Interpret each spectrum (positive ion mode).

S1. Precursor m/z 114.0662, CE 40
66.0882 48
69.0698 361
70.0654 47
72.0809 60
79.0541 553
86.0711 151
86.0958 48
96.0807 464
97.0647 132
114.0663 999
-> The ion is C4H8N3O+. This scan alone may not settle the call. The spectrum may be mixed. Observed at 16.4 min.

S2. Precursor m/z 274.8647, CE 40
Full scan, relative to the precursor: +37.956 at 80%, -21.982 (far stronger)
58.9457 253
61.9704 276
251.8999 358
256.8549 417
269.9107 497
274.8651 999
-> Likely inorganic or metal-containing ion. Observed at 16.3 min.

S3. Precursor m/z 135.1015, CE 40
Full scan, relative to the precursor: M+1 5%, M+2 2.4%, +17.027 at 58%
73.0647 999 C4H9O+
89.0598 177 C4H9O2+
95.0492 213
107.0492 558
107.0851 187
-> Likely formula C6H14O3 ([M+H]+, ion C6H15O3+). Class: Organooxygen compounds. Observed at 16.3 min.
Candidates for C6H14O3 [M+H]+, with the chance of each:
  49% 2-(2-Ethoxyethoxy)ethanol, CCOCCOCCO
  51% not listed

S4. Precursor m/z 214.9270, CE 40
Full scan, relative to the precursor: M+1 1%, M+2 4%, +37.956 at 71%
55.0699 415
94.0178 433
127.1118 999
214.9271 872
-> The ion is CH6KO6P2+. This ion alone may not settle the call. Some main peaks are unassigned, so the spectrum may be mixed. Observed at 16.3 min.

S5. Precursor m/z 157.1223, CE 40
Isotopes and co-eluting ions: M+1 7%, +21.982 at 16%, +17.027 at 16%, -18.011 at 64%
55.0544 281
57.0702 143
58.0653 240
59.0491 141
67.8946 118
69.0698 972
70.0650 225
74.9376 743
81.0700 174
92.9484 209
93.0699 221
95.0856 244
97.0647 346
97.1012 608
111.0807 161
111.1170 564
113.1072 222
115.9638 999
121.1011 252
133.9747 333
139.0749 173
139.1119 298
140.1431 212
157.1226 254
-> Losses from the precursor: H2O to 139.1119, 2 H2O to 121.1011, CH2O2 to 111.1170, C2H4O2 to 97.1012. By mass alone: 139.1119 C9H15O+, 113.1072 C6H13N2+, 111.1170 C8H15+, 111.0807 C7H11O+, 97.1012 C7H13+, 97.0647 C6H9O+, 95.0856 C7H11+, 81.0700 C6H9+, 69.0698 C5H9+, 59.0491 C3H7O+, 57.0702 C4H9+, 55.0544 C4H7+. Observed at 16.3 min.

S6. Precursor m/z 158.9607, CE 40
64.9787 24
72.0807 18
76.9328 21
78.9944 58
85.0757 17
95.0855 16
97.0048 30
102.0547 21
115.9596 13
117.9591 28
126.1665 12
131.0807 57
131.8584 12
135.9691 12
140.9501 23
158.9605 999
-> The ion is CH5O5P2+. This ion alone may not settle the call. The spectrum may be mixed. Observed at 16.4 min.

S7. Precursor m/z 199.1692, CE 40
55.0545 170 C4H7+
57.0700 86 C4H9+
67.0544 43 C5H7+
69.0698 999 C5H9+
71.0489 58 C4H7O+
74.0965 98
81.0699 50 C6H9+
83.0856 122 C6H11+
95.0852 66 C7H11+
107.0853 51 C8H11+
111.0438 77
111.0805 59 C7H11O+
111.1166 802 C8H15+
113.8624 47
139.0169 53
158.1540 71
163.1494 49
180.9424 104
199.1689 83 C12H23O2+ (precursor)
-> Likely formula C12H22O2 ([M+H]+, ion C12H23O2+). The spectrum may be mixed. Observed at 16.4 min.

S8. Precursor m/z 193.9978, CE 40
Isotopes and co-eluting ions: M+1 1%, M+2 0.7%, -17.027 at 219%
72.0808 98
98.9840 147
123.0107 45
135.0439 20
158.9606 496 CH5O5P2+
176.9711 999 CH7O6P2+
-> Likely Medronic acid, O=P(O)(O)CP(=O)(O)O (CH6O6P2, [M+NH4]+). Observed at 16.4 min.
Candidates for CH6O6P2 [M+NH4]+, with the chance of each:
  80% Medronic acid, O=P(O)(O)CP(=O)(O)O
  20% not listed

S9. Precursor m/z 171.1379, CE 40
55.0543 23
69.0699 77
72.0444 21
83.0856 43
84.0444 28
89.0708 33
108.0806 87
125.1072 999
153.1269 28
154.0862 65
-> Best ion formula, uncertain: C10H19O2+. The spectrum may be mixed. Observed at 16.3 min.

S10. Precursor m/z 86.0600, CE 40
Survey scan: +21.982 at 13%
68.0494 11 C4H6N+
69.0335 59 C4H5O+
86.0600 999 C4H8NO+ (precursor)
-> Tentatively 2-Pyrrolidinone, OC1=NCCC1 or a related isomer (C4H7NO, [M+H]+). Observed at 16.3 min.
Candidates, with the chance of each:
  33% 2-Pyrrolidinone, OC1=NCCC1 as [M+H]+
  5% gamma-Aminobutyric acid, NCCCC(=O)O as [M+H-H2O]+
  62% not listed

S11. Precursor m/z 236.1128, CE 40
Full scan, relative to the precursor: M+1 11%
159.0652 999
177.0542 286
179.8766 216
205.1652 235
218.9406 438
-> Tentatively triacetin, CC(=O)OCC(COC(C)=O)OC(C)=O or a related isomer (C9H14O6, [M+NH4]+). Observed at 16.3 min.

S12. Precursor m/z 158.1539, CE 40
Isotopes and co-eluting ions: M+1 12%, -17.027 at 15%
57.0700 95 C4H9+
58.0651 64 C3H8N+
86.0046 15
88.0392 58
102.0912 270 C5H12NO+
116.9619 22
134.9719 21
158.1538 999 C9H20NO+ (precursor)
-> Likely formula C9H19NO ([M+H]+, ion C9H20NO+). Observed at 16.4 min.

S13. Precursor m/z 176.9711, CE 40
98.9841 290
149.0232 48
158.9606 999 CH5O5P2+
176.9712 493 CH7O6P2+ (precursor)
-> Tentatively Medronic acid, O=P(O)(O)CP(=O)(O)O or a related isomer (CH6O6P2, [M+H]+). Class: Organic phosphonic acids and derivatives. The spectrum may be mixed. Observed at 16.4 min.
Candidates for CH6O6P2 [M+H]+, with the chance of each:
  48% Medronic acid, O=P(O)(O)CP(=O)(O)O
  52% not listed

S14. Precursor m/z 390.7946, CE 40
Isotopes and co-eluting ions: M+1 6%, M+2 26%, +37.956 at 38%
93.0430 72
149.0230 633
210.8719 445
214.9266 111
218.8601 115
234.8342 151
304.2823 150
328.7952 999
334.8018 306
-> Likely inorganic or metal-containing ion. Observed at 16.3 min.

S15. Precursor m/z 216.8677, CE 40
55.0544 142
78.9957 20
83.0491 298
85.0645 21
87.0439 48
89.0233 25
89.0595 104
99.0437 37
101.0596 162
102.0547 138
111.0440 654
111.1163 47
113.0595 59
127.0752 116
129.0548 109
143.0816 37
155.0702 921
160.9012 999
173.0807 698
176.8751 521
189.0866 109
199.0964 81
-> Unassigned. The spectrum may be mixed. Observed at 16.4 min.

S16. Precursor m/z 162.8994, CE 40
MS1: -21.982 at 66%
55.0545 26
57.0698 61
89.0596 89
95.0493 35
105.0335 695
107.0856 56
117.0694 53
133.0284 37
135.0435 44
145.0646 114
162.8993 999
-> No confident match or formula. Observed at 16.3 min.

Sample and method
Mass spectrometer: Thermo Q Exactive HF-X Orbitrap
This injection: run type: pooled QC; method: data-dependent MS/MS, positive mode; material: Brain; chromatography: HILIC; SeQuant ZIC- pHILIC (150 x 2.1mm,5um)
Study: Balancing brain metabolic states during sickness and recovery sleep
